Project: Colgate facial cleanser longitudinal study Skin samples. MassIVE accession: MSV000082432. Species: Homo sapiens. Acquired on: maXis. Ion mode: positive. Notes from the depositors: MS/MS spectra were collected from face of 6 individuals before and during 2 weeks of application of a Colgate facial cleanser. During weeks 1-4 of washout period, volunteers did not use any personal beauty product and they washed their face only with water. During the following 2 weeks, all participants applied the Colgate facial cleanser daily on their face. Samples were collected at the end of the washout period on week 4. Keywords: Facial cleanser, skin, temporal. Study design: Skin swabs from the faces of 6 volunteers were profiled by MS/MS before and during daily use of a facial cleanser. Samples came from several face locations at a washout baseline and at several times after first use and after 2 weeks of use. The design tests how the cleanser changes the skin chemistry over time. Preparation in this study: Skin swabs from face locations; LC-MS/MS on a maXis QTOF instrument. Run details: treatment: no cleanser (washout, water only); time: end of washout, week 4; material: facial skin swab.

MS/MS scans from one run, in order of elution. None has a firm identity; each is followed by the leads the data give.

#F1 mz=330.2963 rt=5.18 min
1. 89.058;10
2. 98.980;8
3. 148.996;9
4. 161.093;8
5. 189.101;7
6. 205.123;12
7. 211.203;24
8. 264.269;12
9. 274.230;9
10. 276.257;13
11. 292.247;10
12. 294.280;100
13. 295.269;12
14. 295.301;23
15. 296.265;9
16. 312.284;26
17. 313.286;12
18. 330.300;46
Neutral losses: H2O to 312.284. By mass alone: 89.058 C4H9O2+.

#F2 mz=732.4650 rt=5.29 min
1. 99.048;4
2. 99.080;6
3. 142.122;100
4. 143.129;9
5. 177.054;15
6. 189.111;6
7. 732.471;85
Assigned ions: 177.054 C10H9O3+, 142.122 C8H16NO+. Likely Spinosyn A, CCC1CCCC(OC2CCC(N(C)C)C(C)O2)C(C)C(=O)C2=CC3C(C=CC4CC(OC5OC(C)C(OC)C(OC)C5OC)CC43)C2CC(=O)O1 or a close isomer (C41H65NO10, [M+H]+). Class: Organooxygen compounds. (p = 0.77).
Chance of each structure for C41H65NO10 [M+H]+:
Spinosyn A, CCC1CCCC(OC2CCC(N(C)C)C(C)O2)C(C)C(=O)C2=CC3C(C=CC4CC(OC5OC(C)C(OC)C(OC)C5OC)CC43)C2CC(=O)O1 (0.77)
Spinosyn L, CCC1CCCC(OC2CCC(N(C)C)C(C)O2)C(C)C(=O)C2=CC3C(C=C(C)C4CC(OC5OC(C)C(OC)C(O)C5OC)CC43)C2CC(=O)O1 (0.06)
something else (0.17)

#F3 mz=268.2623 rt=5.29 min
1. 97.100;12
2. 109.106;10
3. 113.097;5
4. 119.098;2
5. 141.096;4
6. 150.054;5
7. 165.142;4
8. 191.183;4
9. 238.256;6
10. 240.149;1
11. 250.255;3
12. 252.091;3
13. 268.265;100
Main product ions: 113.097 C7H13O+, 97.100 C7H13+. Ion formula probably C17H34NO+.

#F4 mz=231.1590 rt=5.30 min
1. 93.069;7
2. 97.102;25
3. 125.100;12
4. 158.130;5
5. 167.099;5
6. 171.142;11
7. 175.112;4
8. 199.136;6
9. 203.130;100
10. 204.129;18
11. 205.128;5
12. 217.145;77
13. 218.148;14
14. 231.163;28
Ion formula probably C12H23O4+. A better scan would help confirm this.

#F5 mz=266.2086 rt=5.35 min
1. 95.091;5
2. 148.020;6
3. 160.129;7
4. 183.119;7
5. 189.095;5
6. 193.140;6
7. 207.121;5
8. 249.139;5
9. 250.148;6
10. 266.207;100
Composition C14H29NNaO2+; not identified further. Another ion of the same compound would help confirm this.

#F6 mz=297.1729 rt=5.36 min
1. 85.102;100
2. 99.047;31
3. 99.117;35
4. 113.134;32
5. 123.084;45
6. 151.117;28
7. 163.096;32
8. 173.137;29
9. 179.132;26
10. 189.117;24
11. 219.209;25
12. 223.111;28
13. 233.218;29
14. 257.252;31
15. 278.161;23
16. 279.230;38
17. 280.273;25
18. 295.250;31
Neutral losses: C6H10O4 to 151.117. By mass alone: 99.117 C7H15+, 85.102 C6H13+.

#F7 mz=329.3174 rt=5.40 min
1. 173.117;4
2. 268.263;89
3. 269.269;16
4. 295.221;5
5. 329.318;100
C19H41N2O2+; most likely C19H40N2O2 as [M+H]+. No structure assigned. A better scan would help confirm this. (p = 0.89).
Chance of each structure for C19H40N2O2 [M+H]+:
N,N-dimethyl-3-(tetradecanoylamino)propan-1-amine oxide, CCCCCCCCCCCCCC(=O)NCCC[N+](C)(C)[O-] (0.42)
something else (0.58)

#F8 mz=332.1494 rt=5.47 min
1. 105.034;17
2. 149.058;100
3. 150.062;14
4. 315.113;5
Composition C18H22NO5+; not identified further. A better scan would help confirm this. Much of the strong signal is not assigned to this ion.

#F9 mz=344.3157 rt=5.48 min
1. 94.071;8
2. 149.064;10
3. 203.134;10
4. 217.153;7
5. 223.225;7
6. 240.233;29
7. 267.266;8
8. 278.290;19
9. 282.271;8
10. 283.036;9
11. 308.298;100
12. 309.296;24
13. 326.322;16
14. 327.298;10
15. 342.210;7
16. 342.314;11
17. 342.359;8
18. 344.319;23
Fragments: 267.266 C18H35O+, 240.233 C15H30NO+. Composition C20H42NO3+; not identified further.

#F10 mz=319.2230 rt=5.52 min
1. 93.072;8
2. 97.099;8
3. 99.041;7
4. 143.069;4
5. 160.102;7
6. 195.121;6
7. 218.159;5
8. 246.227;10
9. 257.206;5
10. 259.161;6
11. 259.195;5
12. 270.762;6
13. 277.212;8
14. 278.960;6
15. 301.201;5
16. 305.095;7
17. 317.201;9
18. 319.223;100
Neutral losses: C2H2O to 277.212.

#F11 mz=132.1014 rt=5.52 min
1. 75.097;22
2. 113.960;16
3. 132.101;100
Ion formula probably C6H14NO2+. A better scan would help confirm this.

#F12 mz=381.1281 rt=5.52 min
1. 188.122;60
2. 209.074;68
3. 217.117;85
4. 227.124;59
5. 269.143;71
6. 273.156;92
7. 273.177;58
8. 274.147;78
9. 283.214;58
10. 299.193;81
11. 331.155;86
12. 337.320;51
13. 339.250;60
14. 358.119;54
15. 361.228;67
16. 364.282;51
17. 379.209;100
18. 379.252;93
Ion formula probably C20H22NaO6+. A better scan would help confirm this. Much of the strong signal is not assigned to this ion.

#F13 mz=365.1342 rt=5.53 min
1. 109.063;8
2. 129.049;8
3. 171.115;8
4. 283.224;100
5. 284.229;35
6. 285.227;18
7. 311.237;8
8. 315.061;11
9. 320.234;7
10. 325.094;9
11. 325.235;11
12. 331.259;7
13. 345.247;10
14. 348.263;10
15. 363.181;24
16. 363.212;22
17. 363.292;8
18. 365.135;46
Ion formula probably C20H22NaO5+. Another ion of the same compound would help confirm this. Much of the strong signal is not assigned to this ion.

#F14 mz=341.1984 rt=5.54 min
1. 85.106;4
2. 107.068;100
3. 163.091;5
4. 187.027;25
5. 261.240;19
Ion formula probably C15H33O6S+. Another ion of the same compound would help confirm this. Much of the strong signal is not assigned to this ion.

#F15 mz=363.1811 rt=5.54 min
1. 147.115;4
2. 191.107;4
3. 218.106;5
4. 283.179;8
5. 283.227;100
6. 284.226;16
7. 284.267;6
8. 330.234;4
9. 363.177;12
Ion formula probably C15H32NaO6S+. A better scan would help confirm this. Much of the strong signal is not assigned to this ion.
